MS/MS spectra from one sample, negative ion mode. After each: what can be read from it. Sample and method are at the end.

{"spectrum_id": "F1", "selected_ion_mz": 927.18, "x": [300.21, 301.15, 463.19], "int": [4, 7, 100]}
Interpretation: Ion formula probably C42H39O24-. Confidence 0.57.
Structure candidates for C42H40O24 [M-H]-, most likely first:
- O=C(O)CC(=O)OCC1OC(Oc2cc(=O)cc3oc(-c4ccc(O)cc4)c(OC4OC(COC(=O)C=Cc5ccc(O)c(O)c5)C(O)C(O)C4O)cc2-3)C(O)C(O)C1OC(=O)CC(=O)O, p=28%
- something else, p=72%

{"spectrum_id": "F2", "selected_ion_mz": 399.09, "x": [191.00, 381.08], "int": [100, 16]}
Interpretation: Ion formula probably C17H19O11-. Confidence 0.62.

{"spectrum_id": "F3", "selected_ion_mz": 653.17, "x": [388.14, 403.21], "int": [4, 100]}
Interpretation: Ion formula probably C29H33O17-.

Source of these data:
Acquired on: LTQ-FT
